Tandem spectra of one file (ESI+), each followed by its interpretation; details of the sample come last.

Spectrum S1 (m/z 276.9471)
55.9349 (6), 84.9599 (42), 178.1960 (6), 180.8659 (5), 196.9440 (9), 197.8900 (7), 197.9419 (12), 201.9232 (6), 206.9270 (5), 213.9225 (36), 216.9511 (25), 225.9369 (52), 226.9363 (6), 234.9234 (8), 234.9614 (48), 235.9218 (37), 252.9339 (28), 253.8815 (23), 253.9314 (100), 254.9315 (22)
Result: Reads as inorganic or metal-containing ion. Estimated probability 0.80. Observed at 0.2 min.

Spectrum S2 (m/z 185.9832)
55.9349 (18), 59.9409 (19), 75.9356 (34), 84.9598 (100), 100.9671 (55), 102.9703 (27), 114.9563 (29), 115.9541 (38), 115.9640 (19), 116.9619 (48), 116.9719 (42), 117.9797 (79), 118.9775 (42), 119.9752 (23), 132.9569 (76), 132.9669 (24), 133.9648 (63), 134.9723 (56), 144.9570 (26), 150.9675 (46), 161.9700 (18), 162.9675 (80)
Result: Reads as inorganic or metal-containing ion. Estimated probability 0.80. Observed at 0.2 min.

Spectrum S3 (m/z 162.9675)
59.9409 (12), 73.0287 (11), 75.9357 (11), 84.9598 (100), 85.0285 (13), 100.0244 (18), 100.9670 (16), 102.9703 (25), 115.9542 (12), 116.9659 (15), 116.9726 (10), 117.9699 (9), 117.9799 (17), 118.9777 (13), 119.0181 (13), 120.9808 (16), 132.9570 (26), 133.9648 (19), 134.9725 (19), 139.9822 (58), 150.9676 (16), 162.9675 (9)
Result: Reads as inorganic or metal-containing ion. Estimated probability 0.80. Observed at 0.3 min.

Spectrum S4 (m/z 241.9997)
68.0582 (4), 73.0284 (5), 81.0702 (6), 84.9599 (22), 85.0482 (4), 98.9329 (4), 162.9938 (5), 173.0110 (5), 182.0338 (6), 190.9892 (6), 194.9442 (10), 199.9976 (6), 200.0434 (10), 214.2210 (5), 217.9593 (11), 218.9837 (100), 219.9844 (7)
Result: Reads as inorganic or metal-containing ion. Estimated probability 0.80. Observed at 0.3 min.

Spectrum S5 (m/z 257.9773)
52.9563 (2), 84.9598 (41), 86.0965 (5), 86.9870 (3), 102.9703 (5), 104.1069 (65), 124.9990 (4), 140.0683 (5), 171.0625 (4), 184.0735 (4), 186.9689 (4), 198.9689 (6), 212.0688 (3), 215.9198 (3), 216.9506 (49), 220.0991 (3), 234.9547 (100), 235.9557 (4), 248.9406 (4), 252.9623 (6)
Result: Reads as inorganic or metal-containing ion. A better scan would help confirm this. Estimated probability 0.78. Observed at 0.3 min.

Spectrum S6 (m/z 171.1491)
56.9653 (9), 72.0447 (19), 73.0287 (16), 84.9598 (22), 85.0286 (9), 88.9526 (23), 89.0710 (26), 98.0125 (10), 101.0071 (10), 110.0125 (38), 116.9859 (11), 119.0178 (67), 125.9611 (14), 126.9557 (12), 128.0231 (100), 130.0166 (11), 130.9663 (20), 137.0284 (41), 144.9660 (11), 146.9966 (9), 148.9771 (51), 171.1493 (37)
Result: Tentative composition C9H19N2O+. A better scan would help confirm this. Some main peaks are unassigned, so the spectrum may be mixed. Observed at 0.3 min.

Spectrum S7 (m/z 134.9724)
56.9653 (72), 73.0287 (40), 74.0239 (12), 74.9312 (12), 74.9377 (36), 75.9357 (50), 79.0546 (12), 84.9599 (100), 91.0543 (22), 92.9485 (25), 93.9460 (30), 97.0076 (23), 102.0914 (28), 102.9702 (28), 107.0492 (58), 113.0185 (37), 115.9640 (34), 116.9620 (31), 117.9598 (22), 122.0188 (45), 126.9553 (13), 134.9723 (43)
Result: Reads as inorganic or metal-containing ion. Estimated probability 0.80. Observed at 0.3 min.

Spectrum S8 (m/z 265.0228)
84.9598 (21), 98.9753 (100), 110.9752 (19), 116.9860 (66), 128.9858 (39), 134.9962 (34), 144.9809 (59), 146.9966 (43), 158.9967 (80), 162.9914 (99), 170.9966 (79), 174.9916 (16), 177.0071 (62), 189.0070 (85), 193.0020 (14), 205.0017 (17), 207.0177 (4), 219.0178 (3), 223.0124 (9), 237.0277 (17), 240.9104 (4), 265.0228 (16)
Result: Reads as calcium adduct ion (CaC7H13O8+). Estimated probability 0.97. Observed at 0.3 min.

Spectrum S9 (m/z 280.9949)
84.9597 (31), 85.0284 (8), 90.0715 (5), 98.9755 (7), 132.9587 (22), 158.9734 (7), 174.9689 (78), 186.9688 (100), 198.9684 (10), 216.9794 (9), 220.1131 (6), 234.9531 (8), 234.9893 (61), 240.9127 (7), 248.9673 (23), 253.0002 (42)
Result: Reads as inorganic or metal-containing ion. Estimated probability 0.80. Observed at 0.3 min.

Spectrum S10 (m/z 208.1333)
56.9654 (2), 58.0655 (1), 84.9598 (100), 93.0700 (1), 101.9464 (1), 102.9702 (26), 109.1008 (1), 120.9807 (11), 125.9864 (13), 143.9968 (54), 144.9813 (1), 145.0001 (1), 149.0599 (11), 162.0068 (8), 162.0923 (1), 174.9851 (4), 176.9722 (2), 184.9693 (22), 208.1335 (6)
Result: Tentative composition C12H18NO2+. Some main peaks are unassigned, so the spectrum may be mixed. Observed at 0.3 min.

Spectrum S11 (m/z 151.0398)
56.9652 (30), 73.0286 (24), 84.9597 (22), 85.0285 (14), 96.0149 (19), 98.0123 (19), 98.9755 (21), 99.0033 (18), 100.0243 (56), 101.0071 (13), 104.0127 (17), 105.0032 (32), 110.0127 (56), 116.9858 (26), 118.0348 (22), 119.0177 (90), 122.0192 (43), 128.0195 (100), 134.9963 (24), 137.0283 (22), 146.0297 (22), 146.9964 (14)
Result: Tentative composition C8H7O3+. May be an in-source fragment. Some main peaks are unassigned, so the spectrum may be mixed. Observed at 0.3 min.

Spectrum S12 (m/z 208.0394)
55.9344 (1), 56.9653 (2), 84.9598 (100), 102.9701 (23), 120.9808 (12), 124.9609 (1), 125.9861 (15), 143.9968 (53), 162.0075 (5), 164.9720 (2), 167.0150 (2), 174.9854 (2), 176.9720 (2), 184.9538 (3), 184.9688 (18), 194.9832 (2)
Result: Reads as inorganic or metal-containing ion. Estimated probability 0.80. Observed at 0.3 min.

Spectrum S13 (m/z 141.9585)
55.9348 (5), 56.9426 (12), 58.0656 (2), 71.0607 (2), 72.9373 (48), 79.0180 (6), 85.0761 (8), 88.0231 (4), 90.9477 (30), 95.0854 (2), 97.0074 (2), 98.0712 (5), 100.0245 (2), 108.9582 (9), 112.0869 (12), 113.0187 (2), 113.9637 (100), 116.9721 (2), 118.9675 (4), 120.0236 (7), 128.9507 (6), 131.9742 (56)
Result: Reads as inorganic or metal-containing ion. Estimated probability 0.80. Observed at 0.3 min.

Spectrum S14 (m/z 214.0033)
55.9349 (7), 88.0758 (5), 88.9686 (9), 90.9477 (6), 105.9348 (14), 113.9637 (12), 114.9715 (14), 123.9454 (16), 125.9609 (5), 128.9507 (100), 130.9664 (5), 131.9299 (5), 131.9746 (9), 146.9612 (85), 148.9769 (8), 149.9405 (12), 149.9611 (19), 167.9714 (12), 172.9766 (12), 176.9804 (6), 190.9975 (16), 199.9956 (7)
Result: Reads as inorganic or metal-containing ion. Estimated probability 0.80. Observed at 0.3 min.

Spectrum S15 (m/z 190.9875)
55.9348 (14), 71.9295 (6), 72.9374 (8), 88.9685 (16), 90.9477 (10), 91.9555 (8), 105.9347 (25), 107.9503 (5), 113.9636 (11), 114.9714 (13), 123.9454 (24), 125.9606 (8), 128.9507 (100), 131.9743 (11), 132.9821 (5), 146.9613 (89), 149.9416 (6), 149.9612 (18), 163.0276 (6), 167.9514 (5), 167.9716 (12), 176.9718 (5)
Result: Reads as inorganic or metal-containing ion. Estimated probability 0.80. Observed at 0.3 min.

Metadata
Acquired on: Q Exactive
Sample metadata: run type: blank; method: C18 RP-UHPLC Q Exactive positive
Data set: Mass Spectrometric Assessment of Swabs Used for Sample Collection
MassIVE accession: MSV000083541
